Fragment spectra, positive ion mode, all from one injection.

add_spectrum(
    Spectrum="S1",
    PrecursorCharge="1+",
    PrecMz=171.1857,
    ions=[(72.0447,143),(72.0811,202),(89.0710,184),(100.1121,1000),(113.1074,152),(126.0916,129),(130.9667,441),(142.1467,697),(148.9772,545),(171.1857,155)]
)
Ion C10H23N2+, likely [M+H]+ of C10H22N2; structure open. This scan alone may not settle the call. Estimated probability 0.83. RT 0.8 min.
Chance of each structure for C10H22N2 [M+H]+: N,N,N',N'-tetraethylethene-1,2-diamine, CCN(C=CN(CC)CC)CC, p=16% | something else, p=84%
Assigned peaks: 72.0811 C4H10N+ (loss of C6H13N) | 100.1121 C6H14N+ (loss of C4H9N) | 113.1074 C6H13N2+ (loss of C4H10) | 171.1857 C10H23N2+ (precursor)

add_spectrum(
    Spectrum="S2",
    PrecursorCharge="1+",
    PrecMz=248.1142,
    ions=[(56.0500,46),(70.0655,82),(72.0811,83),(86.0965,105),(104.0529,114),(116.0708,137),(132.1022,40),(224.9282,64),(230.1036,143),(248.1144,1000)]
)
Ion formula probably C10H19N2O3S+. What was isolated is the M+1 isotope of that ion. Estimated probability 0.52. RT 0.8 min.

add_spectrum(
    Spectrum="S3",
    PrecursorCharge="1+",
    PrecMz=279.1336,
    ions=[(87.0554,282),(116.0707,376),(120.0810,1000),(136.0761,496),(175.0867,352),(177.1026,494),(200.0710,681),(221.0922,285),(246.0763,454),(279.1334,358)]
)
Ion C14H19N2O4+, likely [M+H]+ of C14H18N2O4; structure open. This scan alone may not settle the call. Estimated probability 0.71. RT 0.8 min.
Assigned peaks: 87.0554 C3H7N2O+ (loss of C11H12O3) | 116.0707 C5H10NO2+ (loss of C9H9NO2) | 120.0810 C8H10N+ (loss of C6H9NO4) | 136.0761 C8H10NO+ (loss of C6H9NO3) | 175.0867 C10H11N2O+ (loss of C4H8O3) | 177.1026 C10H13N2O+ (loss of C4H6O3) | 200.0710 C12H10NO2+ (loss of C2H9NO2) | 221.0922 C11H13N2O3+ (loss of C3H6O) | 279.1334 C14H19N2O4+ (precursor)
